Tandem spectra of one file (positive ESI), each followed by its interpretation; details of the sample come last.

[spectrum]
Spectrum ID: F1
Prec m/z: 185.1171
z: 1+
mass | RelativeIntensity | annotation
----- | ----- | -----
121.101 | 1.000 | C9H13+
107.085 | 0.639 | C8H11+
149.096 | 0.552 | C10H13O+
167.107 | 0.465 | C10H15O2+
71.049 | 0.394 | C4H7O+
84.960 | 0.374 | 
93.070 | 0.368 | C7H9+
139.112 | 0.340 | C9H15O+
125.060 | 0.332 | C7H9O2+
79.054 | 0.320 | C6H7+
97.065 | 0.272 | C6H9O+
57.034 | 0.260 | C3H5O+
153.018 | 0.260 | 
81.070 | 0.246 | C6H9+
168.138 | 0.173 | 
125.096 | 0.167 | C8H13O+
95.086 | 0.160 | C7H11+
126.055 | 0.158 | 
84.045 | 0.156 | 
68.050 | 0.143 | 
131.085 | 0.137 | C10H11+
185.117 | 0.132 | precursor
105.070 | 0.125 | C8H9+
67.055 | 0.121 | C5H7+
109.028 | 0.119 | 
123.080 | 0.116 | C8H11O+
123.117 | 0.113 | C9H15+
113.060 | 0.112 | C6H9O2+
Result: The ion is C10H17O3+. A better scan would help confirm this. Confidence 0.97. Elutes at 2.1 min.

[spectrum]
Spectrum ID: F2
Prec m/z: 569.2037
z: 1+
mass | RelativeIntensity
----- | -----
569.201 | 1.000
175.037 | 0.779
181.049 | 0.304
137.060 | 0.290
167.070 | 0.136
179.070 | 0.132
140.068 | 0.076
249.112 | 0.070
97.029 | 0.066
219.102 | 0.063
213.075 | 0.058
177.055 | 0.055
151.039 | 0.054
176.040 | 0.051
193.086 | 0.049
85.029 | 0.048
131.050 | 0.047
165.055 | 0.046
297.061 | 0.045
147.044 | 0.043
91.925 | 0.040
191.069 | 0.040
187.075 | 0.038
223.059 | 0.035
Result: Fragments with one fitting formula: 97.029 C5H5O2+, 85.029 C4H5O2+. No formula scored well. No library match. Elutes at 2.2 min.

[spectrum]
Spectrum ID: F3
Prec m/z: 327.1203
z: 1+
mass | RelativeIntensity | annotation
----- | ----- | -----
131.049 | 1.000 | C9H7O+
137.060 | 0.618 | 
85.029 | 0.299 | C4H5O2+
151.039 | 0.243 | C8H7O3+
277.086 | 0.234 | C18H13O3+
203.070 | 0.212 | C12H11O3+
175.075 | 0.205 | C11H11O2+
96.044 | 0.197 | 
133.028 | 0.182 | C8H5O2+
107.086 | 0.178 | C8H11+
177.055 | 0.172 | C10H9O3+
147.044 | 0.145 | C9H7O2+
111.044 | 0.141 | C6H7O2+
249.090 | 0.136 | C17H13O2+
149.060 | 0.133 | C9H9O2+
151.075 | 0.118 | C9H11O2+
95.049 | 0.117 | C6H7O+
125.060 | 0.116 | C7H9O2+
294.088 | 0.109 | C18H14O4+•
267.101 | 0.107 | C17H15O3+
123.080 | 0.106 | C8H11O+
213.043 | 0.104 | 
107.049 | 0.069 | C7H7O+
177.091 | 0.068 | C11H13O2+
231.054 | 0.068 | 
150.067 | 0.067 | 
93.070 | 0.067 | C7H9+
127.039 | 0.066 | C6H7O3+
Result: Best ion formula, uncertain: C19H19O5+. A better scan would help confirm this. Confidence 0.61. Elutes at 2.3 min.
Ranked candidates for C19H18O5 [M+H]+: COc1cc(C2Cc3cc(C=CC=O)cc(OC)c3O2)ccc1O 0.16; 1,5-Bis(4-hydroxy-3-methoxyphenyl)-1,4-pentadien-3-one, COc1cc(C=CC(=O)C=Cc2ccc(O)c(OC)c2)ccc1O 0.03; something else 0.81

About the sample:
Species: Mus musculus
Acquired on: Q Exactive
Study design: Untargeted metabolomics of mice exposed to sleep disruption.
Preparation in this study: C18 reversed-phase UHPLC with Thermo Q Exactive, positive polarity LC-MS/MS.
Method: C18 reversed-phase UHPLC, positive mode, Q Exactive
Treatment: sleep disruption (group not specified)
Strain: C57BL/6N
Project: ONR MouseStudy
MassIVE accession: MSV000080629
